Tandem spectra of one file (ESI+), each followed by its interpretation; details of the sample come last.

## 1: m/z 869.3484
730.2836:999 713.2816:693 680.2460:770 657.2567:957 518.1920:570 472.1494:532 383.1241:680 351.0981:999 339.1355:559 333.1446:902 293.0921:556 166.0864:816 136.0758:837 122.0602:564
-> Low-mass fragments fit 136.0758 C8H10NO+, 122.0602 C7H8NO+. Commonly read as 136.0758 (tyrosine immonium), though other structures fit. Elutes at 519 s.

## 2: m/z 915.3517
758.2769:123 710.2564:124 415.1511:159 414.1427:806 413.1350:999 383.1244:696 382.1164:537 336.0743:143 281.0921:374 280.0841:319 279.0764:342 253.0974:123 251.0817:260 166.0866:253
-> Best ion formula, uncertain: C40H60NaO22+. This ion alone may not settle the call. Elutes at 520 s.
Peak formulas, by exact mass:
  758.2769 C38H46O16+•

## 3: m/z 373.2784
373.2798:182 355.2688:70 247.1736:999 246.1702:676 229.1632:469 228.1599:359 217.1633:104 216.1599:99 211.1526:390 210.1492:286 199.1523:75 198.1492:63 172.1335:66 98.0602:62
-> Ion formula C20H38NO5+; adduct and structure open. The selected precursor is its M+1 isotope peak. Elutes at 523 s.

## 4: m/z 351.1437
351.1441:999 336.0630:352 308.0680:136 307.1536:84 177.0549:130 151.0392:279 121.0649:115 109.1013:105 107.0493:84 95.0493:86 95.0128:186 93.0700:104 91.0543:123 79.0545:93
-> Best ion formula, uncertain: C18H23O7+. Elutes at 525 s.
Peak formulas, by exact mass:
  351.1441 C18H23O7+ (precursor)
  307.1536 C17H23O5+ loss of CO2
  177.0549 C10H9O3+
  151.0392 C8H7O3+
  121.0649 C8H9O+
  109.1013 C8H13+
  107.0493 C7H7O+
  95.0493 C6H7O+
  95.0128 C5H3O2+
  93.0700 C7H9+
  91.0543 C7H7+
  79.0545 C6H7+

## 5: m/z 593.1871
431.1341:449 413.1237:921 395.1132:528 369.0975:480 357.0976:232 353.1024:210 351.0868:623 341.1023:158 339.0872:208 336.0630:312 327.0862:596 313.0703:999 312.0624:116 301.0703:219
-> C28H33O14+; most likely C28H32O14 as [M+H]+. No structure assigned. Likely class: Flavonoids. Elutes at 526 s.
Peak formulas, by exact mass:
  431.1341 C22H23O9+
  413.1237 C22H21O8+
  395.1132 C22H19O7+
  369.0975 C20H17O7+
  357.0976 C19H17O7+
  353.1024 C20H17O6+
  351.0868 C20H15O6+
  341.1023 C19H17O6+
  339.0872 C19H15O6+
  336.0630 C19H12O6+•
  327.0862 C18H15O6+
  313.0703 C17H13O6+
  312.0624 C17H12O6+•
  301.0703 C16H13O6+
Possible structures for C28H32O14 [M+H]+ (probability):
  0.18 COc1cc(-c2cc(=O)c3c(O)c(C4CC(O)C(O)C(C)O4)c(OC4OC(CO)C(O)C(O)C4O)cc3o2)ccc1O
  0.05 Torosaflavone B 3'-O-glucopyranoside, COc1ccc(-c2cc(=O)c3c(O)c(C4CC(O)C(O)C(C)O4)c(O)cc3o2)cc1OC1OC(CO)C(O)C(O)C1O
  0.77 none of these

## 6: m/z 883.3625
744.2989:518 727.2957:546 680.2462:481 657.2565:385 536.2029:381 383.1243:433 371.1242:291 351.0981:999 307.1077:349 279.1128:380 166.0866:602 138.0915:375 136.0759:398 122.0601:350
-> Low-mass fragments fit 138.0915 C8H12NO+, 136.0759 C8H10NO+, 122.0601 C7H8NO+. Commonly read as 136.0759 (tyrosine immonium), though other structures fit. Elutes at 527 s.

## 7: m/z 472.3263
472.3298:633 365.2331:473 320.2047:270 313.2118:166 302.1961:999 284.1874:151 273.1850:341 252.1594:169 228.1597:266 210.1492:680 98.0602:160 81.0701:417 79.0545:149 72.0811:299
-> Low-mass fragments fit 98.0602 C5H8NO+, 81.0701 C6H9+, 79.0545 C6H7+, 72.0811 C4H10N+. Elutes at 527 s.

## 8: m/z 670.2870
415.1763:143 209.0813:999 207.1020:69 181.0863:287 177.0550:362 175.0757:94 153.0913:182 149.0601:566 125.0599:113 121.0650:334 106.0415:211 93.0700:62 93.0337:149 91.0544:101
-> Ranked ion formulas (unconfirmed): C35H44NO12+ (score 0.45, explains 100%). Low-mass fragments fit 125.0599 C7H9O2+, 121.0650 C8H9O+, 93.0700 C7H9+, 93.0337 C6H5O+, 91.0544 C7H7+. Elutes at 532 s.

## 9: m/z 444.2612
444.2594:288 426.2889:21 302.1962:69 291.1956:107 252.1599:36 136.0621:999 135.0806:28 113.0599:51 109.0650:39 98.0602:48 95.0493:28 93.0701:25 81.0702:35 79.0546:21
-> Ranked ion formulas (unconfirmed): C23H34N5O4+ (score 0.11, explains 97%). Low-mass fragments fit 136.0621 C5H6N5+, 113.0599 C6H9O2+. Commonly read as 136.0621 (protonated adenine), though other structures fit. Elutes at 532 s.

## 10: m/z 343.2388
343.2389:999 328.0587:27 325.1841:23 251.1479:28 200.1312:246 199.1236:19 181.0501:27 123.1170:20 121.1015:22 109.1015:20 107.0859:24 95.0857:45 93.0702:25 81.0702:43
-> Best ion formula, uncertain: C21H31N2O2+. This ion alone may not settle the call. Elutes at 533 s.
Peak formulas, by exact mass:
  343.2389 C21H31N2O2+ (precursor)
  200.1312 C13H16N2+•
  199.1236 C13H15N2+
  123.1170 C9H15+
  121.1015 C9H13+
  109.1015 C8H13+
  107.0859 C8H11+
  95.0857 C7H11+
  93.0702 C7H9+
  81.0702 C6H9+

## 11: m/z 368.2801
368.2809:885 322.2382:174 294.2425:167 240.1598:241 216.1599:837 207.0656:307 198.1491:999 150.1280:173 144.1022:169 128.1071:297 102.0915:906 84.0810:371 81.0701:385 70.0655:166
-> Best ion formula, uncertain: C21H38NO4+. Elutes at 536 s.
Peak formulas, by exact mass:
  368.2809 C21H38NO4+ (precursor)
  322.2382 C19H32NO3+ loss of C2H6O
  294.2425 C18H32NO2+ loss of C3H6O2
  240.1598 C13H22NO3+
  216.1599 C11H22NO3+
  198.1491 C11H20NO2+
  150.1280 C10H16N+
  144.1022 C7H14NO2+
  128.1071 C7H14NO+
  102.0915 C5H12NO+
  84.0810 C5H10N+
  81.0701 C6H9+
  70.0655 C4H8N+

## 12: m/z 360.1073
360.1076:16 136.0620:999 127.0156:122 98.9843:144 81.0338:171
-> [M+H]+ of C12H18N5O6P; a weak lead is CCOP(=O)(O)OCC1OC(n2cnc3c(N)ncnc32)CC1O or something close to it. Likely class: Purine nucleotides. Elutes at 538 s.
Peak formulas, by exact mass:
  360.1076 C12H19N5O6P+ (precursor)
  136.0620 C5H6N5+
  127.0156 C2H8O4P+
  98.9843 H4O4P+
  81.0338 C5H5O+
Possible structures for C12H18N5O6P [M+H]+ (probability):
  0.23 CCOP(=O)(O)OCC1OC(n2cnc3c(N)ncnc32)CC1O
  0.15 CCOP(=O)(O)OC1CC(n2cnc3c(N)ncnc32)OC1CO
  0.62 none of these

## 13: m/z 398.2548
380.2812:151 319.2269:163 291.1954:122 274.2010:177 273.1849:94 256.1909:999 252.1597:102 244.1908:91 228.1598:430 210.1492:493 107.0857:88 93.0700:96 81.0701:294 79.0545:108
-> Best ion formula, uncertain: C21H36NO6+. Elutes at 538 s.
Peak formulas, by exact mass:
  319.2269 C20H31O3+ loss of CH5NO3
  291.1954 C18H27O3+
  274.2010 C14H28NO4+
  273.1849 C18H25O2+
  256.1909 C14H26NO3+
  252.1597 C14H22NO3+
  244.1908 C13H26NO3+
  228.1598 C12H22NO3+
  210.1492 C12H20NO2+
  107.0857 C8H11+
  93.0700 C7H9+
  81.0701 C6H9+
  79.0545 C6H7+

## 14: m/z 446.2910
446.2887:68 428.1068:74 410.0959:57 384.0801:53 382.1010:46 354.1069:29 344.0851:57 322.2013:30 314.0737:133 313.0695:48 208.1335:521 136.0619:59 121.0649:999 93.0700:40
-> Best ion formula, uncertain: C26H40NO5+. This ion alone may not settle the call. Elutes at 539 s.
Peak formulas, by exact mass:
  446.2887 C26H40NO5+ (precursor)
  208.1335 C12H18NO2+
  121.0649 C8H9O+

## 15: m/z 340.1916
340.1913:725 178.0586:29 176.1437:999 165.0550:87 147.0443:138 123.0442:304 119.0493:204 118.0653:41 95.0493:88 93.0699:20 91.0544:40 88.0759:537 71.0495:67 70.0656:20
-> Ranked ion formulas (unconfirmed): C21H26NO3+ (score 0.85, explains 95%). Under C21H26NO3+: assigned ions: 176.1437 C12H18N+, 165.0550 C9H9O3+, 147.0443 C9H7O2+, 123.0442 C7H7O2+, 119.0493 C8H7O+, 118.0653 C8H8N+, 95.0493 C6H7O+, 88.0759 C4H10NO+, 71.0495 C4H7O+. Elutes at 543 s.

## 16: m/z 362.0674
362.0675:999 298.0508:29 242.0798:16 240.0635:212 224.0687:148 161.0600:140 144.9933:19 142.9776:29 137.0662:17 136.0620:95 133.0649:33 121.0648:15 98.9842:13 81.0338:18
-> Precursor loses CH2O2 + H2O to 298.0508. Low-mass fragments fit 136.0620 C5H6N5+, 121.0648 C8H9O+, 81.0338 C5H5O+. Commonly read as 136.0620 (protonated adenine), though other structures fit. Elutes at 547 s.

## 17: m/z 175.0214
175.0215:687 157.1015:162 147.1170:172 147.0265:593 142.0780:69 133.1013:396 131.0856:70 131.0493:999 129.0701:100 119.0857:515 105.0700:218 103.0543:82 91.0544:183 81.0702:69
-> Precursor loses CO to 147.0265. Low-mass fragments fit 103.0543 C8H7+. Elutes at 548 s.

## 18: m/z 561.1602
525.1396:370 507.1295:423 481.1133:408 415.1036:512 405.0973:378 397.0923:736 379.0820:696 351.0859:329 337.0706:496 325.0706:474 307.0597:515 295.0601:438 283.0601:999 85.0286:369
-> [M+H]+ of C27H28O13; probably cassiaoccidentalin A, CC1OC(c2c(O)cc3oc(-c4ccc(O)cc4)cc(=O)c3c2O)C(OC2OC(C)C(O)C(O)C2O)C(=O)C1O or a near isomer. Elutes at 548 s.
Peak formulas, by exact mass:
  525.1396 C27H25O11+ loss of 2 H2O
  507.1295 C27H23O10+ loss of 3 H2O
  481.1133 C25H21O10+ loss of C2H8O3
  415.1036 C21H19O9+
  397.0923 C21H17O8+
  379.0820 C21H15O7+
  351.0859 C20H15O6+
  337.0706 C19H13O6+
  325.0706 C18H13O6+
  307.0597 C18H11O5+
  295.0601 C17H11O5+
  283.0601 C16H11O5+
  85.0286 C4H5O2+

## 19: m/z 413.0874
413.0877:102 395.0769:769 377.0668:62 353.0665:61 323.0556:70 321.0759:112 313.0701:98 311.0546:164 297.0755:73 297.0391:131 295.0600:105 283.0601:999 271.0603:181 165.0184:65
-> C21H17O9+; most likely C21H16O9 as [M+H]+. No structure assigned. Elutes at 551 s.
Peak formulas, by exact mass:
  413.0877 C21H17O9+ (precursor)
  395.0769 C21H15O8+ loss of H2O
  377.0668 C21H13O7+ loss of 2 H2O
  353.0665 C19H13O7+ loss of C2H4O2
  323.0556 C18H11O6+ loss of C3H6O3
  321.0759 C19H13O5+ loss of C2H4O4
  313.0701 C17H13O6+
  311.0546 C17H11O6+
  297.0755 C17H13O5+
  297.0391 C16H9O6+
  295.0600 C17H11O5+
  283.0601 C16H11O5+
  271.0603 C15H11O5+
  165.0184 C8H5O4+

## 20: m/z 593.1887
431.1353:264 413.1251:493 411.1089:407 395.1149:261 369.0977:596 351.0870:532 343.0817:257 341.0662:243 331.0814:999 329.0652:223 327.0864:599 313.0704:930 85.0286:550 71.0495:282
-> Best ion formula, uncertain: C28H33O14+. Likely class: Flavonoids. Elutes at 554 s.
Peak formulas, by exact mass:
  431.1353 C22H23O9+
  413.1251 C22H21O8+
  411.1089 C22H19O8+
  395.1149 C22H19O7+
  369.0977 C20H17O7+
  351.0870 C20H15O6+
  343.0817 C18H15O7+
  341.0662 C18H13O7+
  331.0814 C17H15O7+
  329.0652 C17H13O7+
  327.0864 C18H15O6+
  313.0704 C17H13O6+
  85.0286 C4H5O2+
  71.0495 C4H7O+

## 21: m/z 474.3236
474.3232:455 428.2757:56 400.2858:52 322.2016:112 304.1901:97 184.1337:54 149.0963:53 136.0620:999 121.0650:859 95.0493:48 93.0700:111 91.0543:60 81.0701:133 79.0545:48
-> Low-mass fragments fit 149.0963 C10H13O+, 136.0620 C5H6N5+, 121.0650 C8H9O+, 93.0700 C7H9+, 91.0543 C7H7+, 81.0701 C6H9+. Commonly read as 136.0620 (protonated adenine), though other structures fit. Elutes at 554 s.

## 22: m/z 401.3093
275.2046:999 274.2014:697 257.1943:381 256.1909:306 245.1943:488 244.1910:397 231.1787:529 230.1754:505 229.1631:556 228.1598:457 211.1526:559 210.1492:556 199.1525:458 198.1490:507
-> Best ion formula, uncertain: C22H42NO5+. The selected precursor is its M+1 isotope peak. Elutes at 555 s.

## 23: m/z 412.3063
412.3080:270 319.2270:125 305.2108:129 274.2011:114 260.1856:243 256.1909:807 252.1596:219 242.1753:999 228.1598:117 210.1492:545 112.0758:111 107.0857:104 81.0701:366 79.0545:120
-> Best ion formula, uncertain: C23H42NO5+. Elutes at 556 s.
Peak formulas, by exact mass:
  412.3080 C23H42NO5+ (precursor)
  319.2270 C20H31O3+ loss of C3H11NO2
  274.2011 C14H28NO4+
  260.1856 C13H26NO4+
  256.1909 C14H26NO3+
  252.1596 C14H22NO3+
  242.1753 C13H24NO3+
  228.1598 C12H22NO3+
  210.1492 C12H20NO2+
  112.0758 C6H10NO+
  107.0857 C8H11+
  81.0701 C6H9+
  79.0545 C6H7+

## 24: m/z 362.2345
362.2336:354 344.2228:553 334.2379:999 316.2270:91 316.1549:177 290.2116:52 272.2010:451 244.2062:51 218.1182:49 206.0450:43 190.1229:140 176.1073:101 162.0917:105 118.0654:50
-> Best ion formula, uncertain: C21H32NO4+. Elutes at 559 s.
Peak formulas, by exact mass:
  362.2336 C21H32NO4+ (precursor)
  344.2228 C21H30NO3+ loss of H2O
  334.2379 C20H32NO3+ loss of CO
  316.2270 C20H30NO2+ loss of CH2O2
  290.2116 C18H28NO2+ loss of C3H4O2
  272.2010 C18H26NO+ loss of C3H6O3
  244.2062 C17H26N+
  218.1182 C13H16NO2+
  206.0450 C10H8NO4+
  190.1229 C12H16NO+
  176.1073 C11H14NO+
  162.0917 C10H12NO+
  118.0654 C8H8N+

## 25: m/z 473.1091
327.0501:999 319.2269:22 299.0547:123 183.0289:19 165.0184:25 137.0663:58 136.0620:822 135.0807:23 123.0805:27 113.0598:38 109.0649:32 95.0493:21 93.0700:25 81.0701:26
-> Ranked ion formulas (unconfirmed): C16H21N6O9S+ (score 0.20, explains 92%). Precursor loses C6H10O4 to 327.0501. Low-mass fragments fit 136.0620 C5H6N5+. Commonly read as 136.0620 (protonated adenine), though other structures fit. Elutes at 564 s.

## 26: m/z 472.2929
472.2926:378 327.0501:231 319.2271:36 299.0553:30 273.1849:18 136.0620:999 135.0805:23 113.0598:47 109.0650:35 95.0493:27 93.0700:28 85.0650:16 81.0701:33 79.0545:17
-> C25H38N5O4+; most likely C25H37N5O4 as [M+H]+. No structure assigned. Elutes at 564 s.
Peak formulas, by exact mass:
  472.2926 C25H38N5O4+ (precursor)
  136.0620 C5H6N5+
  113.0598 C6H9O2+

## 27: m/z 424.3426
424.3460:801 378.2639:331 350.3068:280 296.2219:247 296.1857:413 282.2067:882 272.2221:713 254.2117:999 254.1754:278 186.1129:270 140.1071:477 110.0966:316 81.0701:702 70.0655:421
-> Ranked ion formulas (unconfirmed): C25H46NO4+ (score 0.78, explains 87%). Under C25H46NO4+: assigned ions: 350.3068 C22H40NO2+, 296.2219 C17H30NO3+, 296.1857 C16H26NO4+, 282.2067 C16H28NO3+, 272.2221 C15H30NO3+, 254.2117 C15H28NO2+, 254.1754 C14H24NO3+, 186.1129 C9H16NO3+, 140.1071 C8H14NO+, 110.0966 C7H12N+, 81.0701 C6H9+, 70.0655 C4H8N+. Elutes at 566 s.

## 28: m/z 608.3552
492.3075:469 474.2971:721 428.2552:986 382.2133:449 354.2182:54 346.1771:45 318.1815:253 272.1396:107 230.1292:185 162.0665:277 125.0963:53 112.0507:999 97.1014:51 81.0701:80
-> Ranked ion formulas (unconfirmed): C31H50N3O9+ (score 0.32, explains 100%). Low-mass fragments fit 125.0963 C8H13O+, 112.0507 C4H6N3O+, 97.1014 C7H13+, 81.0701 C6H9+. Elutes at 567 s.

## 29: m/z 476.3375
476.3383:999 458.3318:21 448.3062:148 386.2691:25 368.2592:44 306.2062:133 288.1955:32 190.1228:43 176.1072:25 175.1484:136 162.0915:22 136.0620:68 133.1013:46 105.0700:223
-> Best ion formula, uncertain: C28H46NO5+. Elutes at 567 s.
Peak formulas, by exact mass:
  476.3383 C28H46NO5+ (precursor)
  448.3062 C26H42NO5+ loss of C2H4
  386.2691 C24H36NO3+ loss of C4H10O2
  306.2062 C18H28NO3+
  288.1955 C18H26NO2+
  190.1228 C12H16NO+
  176.1072 C11H14NO+
  175.1484 C13H19+
  162.0915 C10H12NO+
  133.1013 C10H13+
  105.0700 C8H9+

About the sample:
Study organism: Solanum lycopersicum
MS platform: Q Exactive
Material: soil
Extract: methanol-water (1:1)
Method: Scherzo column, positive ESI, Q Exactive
Study: Tomato Endophyte Positive Mode
Tags: Tomato, Endophyte
Repository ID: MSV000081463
